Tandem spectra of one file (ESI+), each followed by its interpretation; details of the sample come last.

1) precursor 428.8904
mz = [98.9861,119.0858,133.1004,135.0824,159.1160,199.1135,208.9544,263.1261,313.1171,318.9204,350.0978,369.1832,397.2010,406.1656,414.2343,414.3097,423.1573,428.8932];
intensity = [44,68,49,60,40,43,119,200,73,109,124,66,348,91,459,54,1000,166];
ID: Best ion formula, uncertain: C9H16Cl6O4P+. Some main peaks are unassigned, so the spectrum may be mixed. It comes off at 0.9 min.

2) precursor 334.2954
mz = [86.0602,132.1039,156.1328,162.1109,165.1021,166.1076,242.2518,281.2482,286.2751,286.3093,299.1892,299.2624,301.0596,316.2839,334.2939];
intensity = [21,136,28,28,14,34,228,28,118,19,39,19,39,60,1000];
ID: Best ion formula, uncertain: C18H40NO4+. This scan alone may not settle the call. It comes off at 0.8 min.

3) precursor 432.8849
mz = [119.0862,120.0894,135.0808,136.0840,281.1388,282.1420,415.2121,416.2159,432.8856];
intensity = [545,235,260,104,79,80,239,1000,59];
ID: Low-mass fragments fit 135.0808 C9H11O+, 119.0862 C9H11+. Formula: undetermined. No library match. It comes off at 0.8 min.

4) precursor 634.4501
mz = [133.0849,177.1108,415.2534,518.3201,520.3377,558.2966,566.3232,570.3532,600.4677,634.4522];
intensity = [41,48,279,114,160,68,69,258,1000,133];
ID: Best ion formula, uncertain: C33H64NO10+. This scan alone may not settle the call. Some main peaks are unassigned, so the spectrum may be mixed. It comes off at 1.5 min.

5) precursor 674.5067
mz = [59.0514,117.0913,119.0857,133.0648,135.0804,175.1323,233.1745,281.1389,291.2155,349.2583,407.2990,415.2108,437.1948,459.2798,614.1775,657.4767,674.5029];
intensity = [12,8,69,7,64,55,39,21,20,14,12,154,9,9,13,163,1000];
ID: Low-mass fragments fit 119.0857 C9H11+. Candidate ion formulas, none certain: C37H73NO7P+, score 0.33. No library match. It comes off at 0.7 min.

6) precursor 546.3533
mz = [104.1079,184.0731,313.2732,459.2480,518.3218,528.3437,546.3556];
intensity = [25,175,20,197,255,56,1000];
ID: Probably LPC 20:3, C28H52NO7P, as [M+H]+. (p = 0.76). It comes off at 1.7 min.
Assigned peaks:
m/z 104.1079 C5H14NO+
m/z 184.0731 C5H15NO4P+
m/z 313.2732 C19H37O3+
m/z 459.2480 C23H40O7P+ (loss of C5H13N)
m/z 518.3218 C26H49NO7P+ (loss of C2H4)
m/z 528.3437 C28H51NO6P+ (loss of H2O)
m/z 546.3556 C28H53NO7P+ (precursor)

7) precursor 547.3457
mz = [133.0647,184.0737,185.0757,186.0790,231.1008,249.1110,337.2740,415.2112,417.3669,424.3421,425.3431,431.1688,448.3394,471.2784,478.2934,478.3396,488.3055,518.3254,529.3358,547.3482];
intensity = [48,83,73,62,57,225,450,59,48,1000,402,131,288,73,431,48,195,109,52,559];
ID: Candidate ion formulas, none certain: C27H52N2O7P+, score 0.10. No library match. It comes off at 1.3 min.

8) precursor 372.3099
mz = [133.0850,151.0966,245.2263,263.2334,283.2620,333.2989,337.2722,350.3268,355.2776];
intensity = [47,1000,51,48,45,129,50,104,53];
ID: Best ion formula, uncertain: C19H43NNaO4+. Another ion of the same compound would help confirm this. (p = 0.85). It comes off at 2.3 min.
Assigned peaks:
m/z 151.0966 C6H15O4+
m/z 245.2263 C18H29+
m/z 283.2620 C18H35O2+ (loss of CH8NNaO2)
m/z 333.2989 C19H41O4+ (loss of H2NNa)

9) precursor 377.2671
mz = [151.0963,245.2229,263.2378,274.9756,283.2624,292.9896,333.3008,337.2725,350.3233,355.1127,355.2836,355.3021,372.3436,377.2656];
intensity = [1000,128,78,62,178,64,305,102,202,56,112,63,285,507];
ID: Tentatively the lipid MG 18:2 (C21H38O4, [M+Na]+). Another ion of the same compound would help confirm this. (p = 0.51). It comes off at 2.3 min.
Assigned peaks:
m/z 151.0963 C6H15O4+
m/z 263.2378 C18H31O+
m/z 283.2624 C18H35O2+ (loss of C3H3NaO2)
m/z 377.2656 C21H38NaO4+ (precursor)

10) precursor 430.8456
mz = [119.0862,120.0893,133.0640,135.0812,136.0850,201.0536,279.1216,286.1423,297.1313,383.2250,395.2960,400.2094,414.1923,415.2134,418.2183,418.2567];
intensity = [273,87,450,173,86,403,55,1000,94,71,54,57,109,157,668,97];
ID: Low-mass fragments fit 135.0812 C9H11O+, 119.0862 C9H11+. Formula: undetermined. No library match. It comes off at 0.7 min.

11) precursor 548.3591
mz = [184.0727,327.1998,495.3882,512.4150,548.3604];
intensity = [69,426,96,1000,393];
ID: Best ion formula, uncertain: C28H53NO7P+. What was isolated is the M+2 isotope of that ion. It comes off at 1.6 min.

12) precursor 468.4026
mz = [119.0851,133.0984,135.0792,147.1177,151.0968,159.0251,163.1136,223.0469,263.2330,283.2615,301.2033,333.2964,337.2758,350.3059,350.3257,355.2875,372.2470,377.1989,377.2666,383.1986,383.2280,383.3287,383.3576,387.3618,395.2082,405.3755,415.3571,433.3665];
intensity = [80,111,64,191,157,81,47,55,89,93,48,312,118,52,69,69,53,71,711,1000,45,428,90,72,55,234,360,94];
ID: Best ion formula, uncertain: C28H54NO4+. Some main peaks are unassigned, so the spectrum may be mixed. It comes off at 2.3 min.

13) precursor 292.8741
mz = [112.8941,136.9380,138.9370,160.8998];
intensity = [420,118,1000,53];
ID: Likely inorganic or metal-containing ion. (p = 0.80). It comes off at 0.4 min.

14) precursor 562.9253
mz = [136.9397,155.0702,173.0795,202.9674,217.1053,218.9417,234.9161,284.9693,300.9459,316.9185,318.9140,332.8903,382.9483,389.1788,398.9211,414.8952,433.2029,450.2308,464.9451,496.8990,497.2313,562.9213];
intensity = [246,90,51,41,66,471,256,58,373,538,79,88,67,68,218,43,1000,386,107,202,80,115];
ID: Likely inorganic or metal-containing ion. (p = 0.80). It comes off at 0.5 min.

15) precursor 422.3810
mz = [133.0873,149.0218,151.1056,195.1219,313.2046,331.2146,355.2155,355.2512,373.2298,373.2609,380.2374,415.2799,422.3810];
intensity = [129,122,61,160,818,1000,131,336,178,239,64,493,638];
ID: Best ion formula, uncertain: C23H52NO5+. This scan alone may not settle the call. Some main peaks are unassigned, so the spectrum may be mixed. It comes off at 2.2 min.

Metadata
Run type: pooled QC
Dataset: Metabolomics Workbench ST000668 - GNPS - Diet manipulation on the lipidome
